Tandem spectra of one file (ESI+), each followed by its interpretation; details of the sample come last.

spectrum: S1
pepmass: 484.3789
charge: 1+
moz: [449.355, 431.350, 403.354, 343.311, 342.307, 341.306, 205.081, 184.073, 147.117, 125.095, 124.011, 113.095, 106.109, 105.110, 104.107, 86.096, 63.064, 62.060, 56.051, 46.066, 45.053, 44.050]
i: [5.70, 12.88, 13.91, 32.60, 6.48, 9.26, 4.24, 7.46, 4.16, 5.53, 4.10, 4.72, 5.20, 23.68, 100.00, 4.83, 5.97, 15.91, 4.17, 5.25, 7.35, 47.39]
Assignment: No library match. Formula: undetermined. Small ions: 104.107 C5H14NO+, 62.060 C2H8NO+, 46.066 C2H8N+, 44.050 C2H6N+. Retention 11.7 min.

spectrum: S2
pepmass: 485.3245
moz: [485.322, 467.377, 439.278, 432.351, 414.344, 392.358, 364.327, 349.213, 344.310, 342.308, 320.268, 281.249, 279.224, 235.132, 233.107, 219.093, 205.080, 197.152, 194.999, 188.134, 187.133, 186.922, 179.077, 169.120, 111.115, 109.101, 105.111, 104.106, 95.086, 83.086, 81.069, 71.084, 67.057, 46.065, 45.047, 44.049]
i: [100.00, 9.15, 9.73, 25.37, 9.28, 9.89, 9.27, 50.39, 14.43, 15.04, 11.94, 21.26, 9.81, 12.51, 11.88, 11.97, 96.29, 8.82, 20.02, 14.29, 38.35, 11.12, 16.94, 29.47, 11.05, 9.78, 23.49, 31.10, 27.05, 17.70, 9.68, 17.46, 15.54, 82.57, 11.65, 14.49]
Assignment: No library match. Formula: undetermined. Small ions: 109.101 C8H13+, 104.106 C5H14NO+, 95.086 C7H11+, 83.086 C6H11+, 71.084 C5H11+, 46.065 C2H8N+, 44.049 C2H6N+. Retention 11.7 min.

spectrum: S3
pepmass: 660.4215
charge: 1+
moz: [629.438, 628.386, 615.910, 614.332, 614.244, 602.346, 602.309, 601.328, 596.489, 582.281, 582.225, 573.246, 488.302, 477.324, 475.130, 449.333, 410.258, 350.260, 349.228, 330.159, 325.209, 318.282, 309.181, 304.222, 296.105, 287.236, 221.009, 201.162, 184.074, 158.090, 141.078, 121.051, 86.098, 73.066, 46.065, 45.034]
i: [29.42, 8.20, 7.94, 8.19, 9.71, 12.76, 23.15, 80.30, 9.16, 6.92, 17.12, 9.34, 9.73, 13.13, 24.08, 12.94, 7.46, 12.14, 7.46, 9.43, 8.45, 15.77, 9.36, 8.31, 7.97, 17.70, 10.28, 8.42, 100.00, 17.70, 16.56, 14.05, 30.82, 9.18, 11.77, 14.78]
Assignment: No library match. Formula: undetermined. Small ions: 73.066 C4H9O+, 46.065 C2H8N+, 45.034 C2H5O+. Retention 11.7 min.

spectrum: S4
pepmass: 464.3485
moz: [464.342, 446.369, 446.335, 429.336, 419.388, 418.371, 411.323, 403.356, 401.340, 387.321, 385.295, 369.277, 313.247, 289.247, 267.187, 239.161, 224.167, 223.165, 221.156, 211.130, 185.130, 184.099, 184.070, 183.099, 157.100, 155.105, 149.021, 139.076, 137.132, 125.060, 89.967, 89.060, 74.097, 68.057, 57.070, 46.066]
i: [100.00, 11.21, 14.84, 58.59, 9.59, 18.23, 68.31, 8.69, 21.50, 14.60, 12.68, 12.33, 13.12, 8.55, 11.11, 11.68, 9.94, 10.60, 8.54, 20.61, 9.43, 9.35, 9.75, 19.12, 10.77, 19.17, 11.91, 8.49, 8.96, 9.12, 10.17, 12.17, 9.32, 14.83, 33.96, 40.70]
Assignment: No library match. Ranked ion formulas (unconfirmed): C26H46N3O4+ (score 0.70, explains 83%). The first would be C26H45N3O4 as [M+H]+. Assuming C26H46N3O4+: main product ions: 446.335 C26H44N3O3+, 411.323 C23H43N2O4+, 387.321 C21H43N2O4+, 313.247 C17H33N2O3+, 289.247 C15H33N2O3+, 223.165 C9H23N2O4+, 184.070 C7H10N3O3+, 157.100 C12H13+, 139.076 C8H11O2+, 137.132 C10H17+, 125.060 C7H9O2+, 74.097 C4H12N+, 57.070 C4H9+, 46.066 C2H8N+. Retention 11.7 min.

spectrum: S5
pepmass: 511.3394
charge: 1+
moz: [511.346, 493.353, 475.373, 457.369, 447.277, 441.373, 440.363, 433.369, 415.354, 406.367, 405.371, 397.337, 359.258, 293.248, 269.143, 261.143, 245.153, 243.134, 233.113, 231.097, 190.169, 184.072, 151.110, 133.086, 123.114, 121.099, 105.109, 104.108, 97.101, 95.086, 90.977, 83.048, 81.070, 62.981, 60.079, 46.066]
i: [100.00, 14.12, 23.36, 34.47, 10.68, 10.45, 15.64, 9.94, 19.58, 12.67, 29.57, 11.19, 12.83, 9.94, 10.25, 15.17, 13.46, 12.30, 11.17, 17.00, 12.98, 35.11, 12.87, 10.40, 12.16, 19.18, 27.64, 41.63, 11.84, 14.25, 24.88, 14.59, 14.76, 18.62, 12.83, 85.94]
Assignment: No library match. Formula: undetermined. Small ions: 104.108 C5H14NO+, 97.101 C7H13+, 95.086 C7H11+, 81.070 C6H9+, 46.066 C2H8N+. Retention 11.7 min.

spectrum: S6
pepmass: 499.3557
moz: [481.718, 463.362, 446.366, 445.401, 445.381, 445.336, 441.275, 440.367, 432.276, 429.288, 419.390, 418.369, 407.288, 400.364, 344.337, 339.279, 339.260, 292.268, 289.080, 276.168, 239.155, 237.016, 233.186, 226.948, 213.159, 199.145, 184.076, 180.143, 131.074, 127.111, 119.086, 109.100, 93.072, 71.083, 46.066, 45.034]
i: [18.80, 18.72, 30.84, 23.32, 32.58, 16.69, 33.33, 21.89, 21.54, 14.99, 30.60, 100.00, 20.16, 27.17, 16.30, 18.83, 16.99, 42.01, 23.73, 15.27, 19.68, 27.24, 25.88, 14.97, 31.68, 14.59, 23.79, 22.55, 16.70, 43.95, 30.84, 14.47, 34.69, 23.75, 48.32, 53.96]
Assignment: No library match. Formula: undetermined. Precursor loses HPO3 to 419.390. Small ions: 119.086 C9H11+, 46.066 C2H8N+, 45.034 C2H5O+. Retention 11.8 min.

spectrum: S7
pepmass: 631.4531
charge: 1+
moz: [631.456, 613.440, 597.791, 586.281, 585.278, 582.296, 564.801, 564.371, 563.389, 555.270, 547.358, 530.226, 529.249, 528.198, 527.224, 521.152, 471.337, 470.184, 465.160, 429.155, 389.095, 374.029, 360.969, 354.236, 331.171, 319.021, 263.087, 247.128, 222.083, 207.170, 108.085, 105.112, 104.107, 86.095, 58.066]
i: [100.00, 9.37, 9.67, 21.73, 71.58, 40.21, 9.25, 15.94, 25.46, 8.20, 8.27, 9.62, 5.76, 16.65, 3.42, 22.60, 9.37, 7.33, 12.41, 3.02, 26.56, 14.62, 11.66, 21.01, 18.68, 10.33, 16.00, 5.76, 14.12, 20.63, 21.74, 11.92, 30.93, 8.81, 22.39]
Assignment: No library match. Formula: undetermined. Precursor loses H2O to 613.440, C5H8 to 563.389. Small ions: 104.107 C5H14NO+, 58.066 C3H8N+. Retention 11.8 min.

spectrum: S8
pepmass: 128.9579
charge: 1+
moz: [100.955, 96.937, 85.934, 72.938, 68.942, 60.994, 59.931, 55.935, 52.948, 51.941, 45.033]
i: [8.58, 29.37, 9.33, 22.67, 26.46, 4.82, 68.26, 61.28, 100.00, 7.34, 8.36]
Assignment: Reads as inorganic or metal-containing ion. Retention 11.8 min.

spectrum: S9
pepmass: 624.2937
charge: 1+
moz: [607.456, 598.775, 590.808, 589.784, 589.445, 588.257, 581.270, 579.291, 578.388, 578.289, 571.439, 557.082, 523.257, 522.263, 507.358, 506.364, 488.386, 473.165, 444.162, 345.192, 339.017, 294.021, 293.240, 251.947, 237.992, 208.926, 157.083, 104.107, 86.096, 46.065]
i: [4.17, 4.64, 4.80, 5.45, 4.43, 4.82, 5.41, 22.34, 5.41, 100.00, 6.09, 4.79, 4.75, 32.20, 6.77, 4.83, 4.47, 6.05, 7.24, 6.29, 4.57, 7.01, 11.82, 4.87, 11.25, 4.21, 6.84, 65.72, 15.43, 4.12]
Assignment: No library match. Formula: undetermined. Precursor loses CH2O2 to 578.289. Small ions: 104.107 C5H14NO+, 86.096 C5H12N+. Retention 11.8 min.

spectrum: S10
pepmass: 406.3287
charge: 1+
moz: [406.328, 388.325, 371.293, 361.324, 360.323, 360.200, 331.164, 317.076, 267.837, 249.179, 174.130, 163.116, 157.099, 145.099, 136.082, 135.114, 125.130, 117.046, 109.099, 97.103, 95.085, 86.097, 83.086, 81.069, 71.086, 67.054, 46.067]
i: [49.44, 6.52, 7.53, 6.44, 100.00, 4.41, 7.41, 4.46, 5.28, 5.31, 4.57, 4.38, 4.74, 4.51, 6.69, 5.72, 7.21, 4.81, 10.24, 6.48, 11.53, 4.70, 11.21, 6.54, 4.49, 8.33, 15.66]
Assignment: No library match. Formula: undetermined. Precursor loses CH2O2 to 360.323. Small ions: 83.086 C6H11+, 81.069 C6H9+, 67.054 C5H7+. Retention 11.9 min.

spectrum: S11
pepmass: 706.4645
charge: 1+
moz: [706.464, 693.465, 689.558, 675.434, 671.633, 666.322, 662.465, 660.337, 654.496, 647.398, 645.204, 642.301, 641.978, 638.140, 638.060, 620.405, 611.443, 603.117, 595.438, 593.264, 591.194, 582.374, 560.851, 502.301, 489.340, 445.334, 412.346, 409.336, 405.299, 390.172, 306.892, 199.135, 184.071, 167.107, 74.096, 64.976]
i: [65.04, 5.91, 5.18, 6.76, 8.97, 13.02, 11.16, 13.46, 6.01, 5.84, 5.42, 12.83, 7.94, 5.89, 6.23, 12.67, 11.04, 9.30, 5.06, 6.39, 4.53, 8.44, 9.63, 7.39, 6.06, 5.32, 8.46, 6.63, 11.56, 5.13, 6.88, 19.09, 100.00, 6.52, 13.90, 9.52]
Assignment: Best ion formula, uncertain: C36H69NO10P+. Retention 11.9 min.

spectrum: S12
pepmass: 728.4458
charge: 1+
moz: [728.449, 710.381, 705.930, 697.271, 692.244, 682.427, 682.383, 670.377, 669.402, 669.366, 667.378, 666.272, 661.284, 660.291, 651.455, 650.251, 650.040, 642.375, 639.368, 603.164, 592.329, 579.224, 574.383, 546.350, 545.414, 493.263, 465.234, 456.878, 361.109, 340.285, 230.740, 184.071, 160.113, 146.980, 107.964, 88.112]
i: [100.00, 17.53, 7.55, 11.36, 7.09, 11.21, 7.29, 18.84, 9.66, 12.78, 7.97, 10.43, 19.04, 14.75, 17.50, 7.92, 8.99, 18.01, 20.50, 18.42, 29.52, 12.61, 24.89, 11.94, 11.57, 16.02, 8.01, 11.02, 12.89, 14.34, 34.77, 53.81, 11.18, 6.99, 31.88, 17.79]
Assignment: Best ion formula, uncertain: C36H68NNaO10P+. Another ion of the same compound would help confirm this. Retention 11.9 min.

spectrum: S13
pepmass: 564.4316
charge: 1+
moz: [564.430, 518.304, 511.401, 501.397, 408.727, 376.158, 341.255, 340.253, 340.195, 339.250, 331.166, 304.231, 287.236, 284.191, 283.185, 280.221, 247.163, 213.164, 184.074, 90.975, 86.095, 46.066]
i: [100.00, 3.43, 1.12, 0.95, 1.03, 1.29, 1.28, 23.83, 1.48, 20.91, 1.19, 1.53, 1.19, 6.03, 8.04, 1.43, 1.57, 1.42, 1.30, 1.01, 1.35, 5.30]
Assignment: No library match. Formula: undetermined. Small ions: 86.095 C5H12N+, 46.066 C2H8N+. Retention 11.9 min.

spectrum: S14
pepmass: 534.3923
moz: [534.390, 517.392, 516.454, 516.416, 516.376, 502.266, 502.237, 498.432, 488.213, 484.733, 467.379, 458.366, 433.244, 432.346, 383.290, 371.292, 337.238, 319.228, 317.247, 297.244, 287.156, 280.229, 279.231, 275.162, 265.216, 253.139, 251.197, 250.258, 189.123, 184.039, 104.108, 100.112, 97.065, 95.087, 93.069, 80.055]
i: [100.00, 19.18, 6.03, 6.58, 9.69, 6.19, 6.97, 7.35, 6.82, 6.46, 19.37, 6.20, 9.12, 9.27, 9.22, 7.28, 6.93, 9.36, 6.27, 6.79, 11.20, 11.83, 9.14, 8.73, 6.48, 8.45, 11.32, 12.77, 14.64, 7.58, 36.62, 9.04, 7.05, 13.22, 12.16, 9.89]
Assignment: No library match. Formula: undetermined. Small ions: 104.108 C5H14NO+, 100.112 C6H14N+, 97.065 C6H9O+. Retention 11.9 min.

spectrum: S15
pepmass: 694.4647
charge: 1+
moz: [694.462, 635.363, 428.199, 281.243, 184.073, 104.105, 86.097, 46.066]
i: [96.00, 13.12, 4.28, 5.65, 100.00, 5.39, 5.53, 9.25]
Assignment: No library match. Formula: undetermined. Small ions: 86.097 C5H12N+, 46.066 C2H8N+. Retention 11.9 min.

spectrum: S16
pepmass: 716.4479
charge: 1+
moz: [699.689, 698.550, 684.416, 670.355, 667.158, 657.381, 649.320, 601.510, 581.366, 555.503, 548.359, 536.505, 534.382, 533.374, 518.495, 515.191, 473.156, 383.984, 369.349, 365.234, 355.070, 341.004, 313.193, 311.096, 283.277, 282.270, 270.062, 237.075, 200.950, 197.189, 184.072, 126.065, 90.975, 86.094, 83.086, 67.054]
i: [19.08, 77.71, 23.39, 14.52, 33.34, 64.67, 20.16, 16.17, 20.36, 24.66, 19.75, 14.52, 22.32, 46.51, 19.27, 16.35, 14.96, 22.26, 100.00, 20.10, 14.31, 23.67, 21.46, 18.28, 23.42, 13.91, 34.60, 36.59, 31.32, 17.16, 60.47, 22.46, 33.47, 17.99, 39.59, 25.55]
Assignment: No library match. Formula: undetermined. Small ions: 83.086 C6H11+, 67.054 C5H7+. Retention 11.9 min.

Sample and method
Organism: Homo sapiens
Mass spectrometer: 6545 Q-TOF LC/MS
Dose: 5 uL injection
Method: reversed-phase LC
Title: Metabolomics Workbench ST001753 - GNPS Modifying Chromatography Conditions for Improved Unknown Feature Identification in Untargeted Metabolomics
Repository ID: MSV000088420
